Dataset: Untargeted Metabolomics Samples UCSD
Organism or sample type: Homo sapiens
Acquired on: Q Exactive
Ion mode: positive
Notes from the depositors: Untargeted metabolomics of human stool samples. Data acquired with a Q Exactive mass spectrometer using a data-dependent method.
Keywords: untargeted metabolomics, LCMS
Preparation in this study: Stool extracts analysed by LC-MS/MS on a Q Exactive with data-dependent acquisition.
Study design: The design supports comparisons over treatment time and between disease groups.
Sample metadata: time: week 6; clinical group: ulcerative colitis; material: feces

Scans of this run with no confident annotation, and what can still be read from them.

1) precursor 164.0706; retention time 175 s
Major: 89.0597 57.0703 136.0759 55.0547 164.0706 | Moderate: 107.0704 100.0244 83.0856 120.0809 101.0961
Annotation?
Ion formula C9H10NO2+; adduct and structure open. This scan alone may not settle the call.

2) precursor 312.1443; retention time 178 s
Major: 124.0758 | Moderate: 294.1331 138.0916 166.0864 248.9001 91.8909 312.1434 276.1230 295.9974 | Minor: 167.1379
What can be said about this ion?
Ion C15H22NO6+, likely [M+H]+ of C15H21NO6; structure open.
Peaks: 124.0758 = C7H10NO+; 138.0916 = C8H12NO+; 166.0864 = C9H12NO2+; 276.1230 = C15H18NO4+ (2 H2O lost); 294.1331 = C15H20NO5+ (H2O lost); 312.1434 = precursor

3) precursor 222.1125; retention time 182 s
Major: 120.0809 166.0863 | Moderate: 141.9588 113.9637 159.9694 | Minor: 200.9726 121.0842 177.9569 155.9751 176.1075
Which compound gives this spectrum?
Tentatively 3-phenyl-2-(propanoylamino)propanoic acid, CCC(=O)NC(Cc1ccccc1)C(=O)O (C12H15NO3, [M+H]+). Likely class: Carboxylic acids and derivatives.
Peaks: 120.0809 = C8H10N+; 166.0863 = C9H12NO2+ (C3H4O lost); 176.1075 = C11H14NO+ (CH2O2 lost)
Ranked candidates for C12H15NO3 [M+H]+: 3-phenyl-2-(propanoylamino)propanoic acid, CCC(=O)NC(Cc1ccccc1)C(=O)O: 0.67; not listed: 0.33

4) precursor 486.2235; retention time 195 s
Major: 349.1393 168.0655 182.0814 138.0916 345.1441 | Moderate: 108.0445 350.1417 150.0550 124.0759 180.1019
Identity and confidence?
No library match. Candidate ion formulas, none certain: C25H32N3O7+, score 0.53. The first would be C25H31N3O7 as [M+H]+. Assuming C25H32N3O7+: fragments: 349.1393 C17H21N2O6+, 345.1441 C18H21N2O5+, 182.0814 C9H12NO3+, 180.1019 C10H14NO2+, 168.0655 C8H10NO3+, 150.0550 C8H8NO2+, 138.0916 C8H12NO+, 124.0759 C7H10NO+, 108.0445 C6H6NO+.

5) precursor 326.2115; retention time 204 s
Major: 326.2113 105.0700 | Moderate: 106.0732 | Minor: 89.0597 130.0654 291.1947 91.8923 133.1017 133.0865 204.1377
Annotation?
Ion formula probably C21H28NO2+.
Peaks: 105.0700 = C8H9+; 130.0654 = C9H8N+; 326.2113 = precursor

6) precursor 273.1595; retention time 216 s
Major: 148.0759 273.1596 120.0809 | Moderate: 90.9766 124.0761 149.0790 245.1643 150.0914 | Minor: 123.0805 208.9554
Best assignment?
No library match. No confident formula. Losses from the precursor: CO to 245.1643. By mass alone: 150.0914 C9H12NO+, 124.0761 C7H10NO+, 123.0805 C8H11O+, 120.0809 C8H10N+. Often a marker: 120.0809 (phenylalanine immonium); isomers are possible.

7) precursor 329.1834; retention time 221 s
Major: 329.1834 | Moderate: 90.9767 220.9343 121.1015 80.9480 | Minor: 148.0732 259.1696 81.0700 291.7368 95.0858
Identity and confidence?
Ion formula probably C17H26N2NaO3+. Another ion of the same compound would help confirm this.

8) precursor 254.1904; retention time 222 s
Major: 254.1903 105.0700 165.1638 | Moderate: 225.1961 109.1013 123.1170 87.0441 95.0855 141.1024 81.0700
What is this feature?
Ion formula probably C18H24N+.
Peaks: 81.0700 = C6H9+; 95.0855 = C7H11+; 105.0700 = C8H9+; 109.1013 = C8H13+; 123.1170 = C9H15+; 165.1638 = C12H21+ (C6H3N lost); 254.1903 = precursor

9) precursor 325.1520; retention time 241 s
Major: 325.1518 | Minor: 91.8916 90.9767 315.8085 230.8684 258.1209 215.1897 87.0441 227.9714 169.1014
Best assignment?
Ion formula C17H22N2NaO3+; adduct and structure open. Another ion of the same compound would help confirm this.

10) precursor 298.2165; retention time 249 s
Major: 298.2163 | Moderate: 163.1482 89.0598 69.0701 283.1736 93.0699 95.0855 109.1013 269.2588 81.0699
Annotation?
Ion formula probably C20H28NO+.
Peaks: 69.0701 = C5H9+; 81.0699 = C6H9+; 93.0699 = C7H9+; 95.0855 = C7H11+; 109.1013 = C8H13+; 163.1482 = C12H19+; 298.2163 = precursor

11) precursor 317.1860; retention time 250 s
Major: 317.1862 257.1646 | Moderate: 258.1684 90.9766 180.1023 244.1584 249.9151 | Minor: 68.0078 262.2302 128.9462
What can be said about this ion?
Ion formula probably C18H25N2O3+.
Peaks: 180.1023 = C10H14NO2+; 257.1646 = C16H21N2O+ (C2H4O2 lost); 317.1862 = precursor

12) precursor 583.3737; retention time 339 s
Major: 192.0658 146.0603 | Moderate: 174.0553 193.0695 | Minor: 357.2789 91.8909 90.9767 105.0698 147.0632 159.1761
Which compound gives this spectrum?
Ion C34H51N2O6+, likely [M+NH4]+ of C34H47NO6; structure open. Likely class: Steroids and steroid derivatives.
Peaks: 105.0698 = C8H9+; 146.0603 = C9H8NO+; 174.0553 = C10H8NO2+; 192.0658 = C10H10NO3+; 357.2789 = C24H37O2+
Ranked candidates for C34H47NO6 [M+NH4]+: CC(CCC(=O)O)C1CCC2C3C(O)CC4CC(OC(=O)CC5C(=O)Nc6ccccc65)CCC4(C)C3CCC12C (in silico): 0.13; CC(CCC(=O)O)C1CCC2C3CC(O)C4CC(OC(=O)CC5C(=O)Nc6ccccc65)CCC4(C)C3CCC12C (in silico): 0.07; not listed: 0.80

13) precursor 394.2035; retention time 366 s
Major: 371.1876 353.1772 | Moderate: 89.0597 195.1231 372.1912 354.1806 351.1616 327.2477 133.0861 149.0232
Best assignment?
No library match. No confident formula. By mass alone: 133.0861 C6H13O3+, 89.0597 C4H9O2+. Often a marker: 89.0597 (polyethylene glycol unit); isomers are possible.

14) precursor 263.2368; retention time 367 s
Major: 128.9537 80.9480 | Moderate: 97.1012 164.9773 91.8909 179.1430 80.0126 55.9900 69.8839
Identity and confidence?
Ion formula C18H31O+; adduct and structure open. Another ion of the same compound would help confirm this. Some main peaks are unassigned, so the spectrum may be mixed.

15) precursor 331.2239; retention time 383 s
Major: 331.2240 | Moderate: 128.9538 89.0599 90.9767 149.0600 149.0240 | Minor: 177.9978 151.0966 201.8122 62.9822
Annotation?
Ion formula C19H32NaO3+; adduct and structure open. Another ion of the same compound would help confirm this.

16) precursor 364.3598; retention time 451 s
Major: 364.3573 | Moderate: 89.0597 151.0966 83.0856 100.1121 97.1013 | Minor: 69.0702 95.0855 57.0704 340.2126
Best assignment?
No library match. No confident formula. By mass alone: 151.0966 C6H15O4+, 100.1121 C6H14N+, 97.1013 C7H13+, 95.0855 C7H11+, 89.0597 C4H9O2+, 83.0856 C6H11+, 69.0702 C5H9+, 57.0704 C4H9+. Often a marker: 89.0597 (polyethylene glycol unit); isomers are possible.

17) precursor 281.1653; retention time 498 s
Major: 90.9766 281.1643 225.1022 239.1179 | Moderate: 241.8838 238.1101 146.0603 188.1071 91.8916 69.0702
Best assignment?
Reads as metal adduct ion.

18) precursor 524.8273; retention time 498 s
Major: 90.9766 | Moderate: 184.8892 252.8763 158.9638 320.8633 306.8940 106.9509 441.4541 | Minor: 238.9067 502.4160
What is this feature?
Reads as inorganic or metal-containing ion.

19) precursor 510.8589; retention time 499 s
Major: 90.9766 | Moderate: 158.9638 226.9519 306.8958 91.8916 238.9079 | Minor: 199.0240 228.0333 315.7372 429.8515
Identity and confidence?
Reads as inorganic or metal-containing ion.
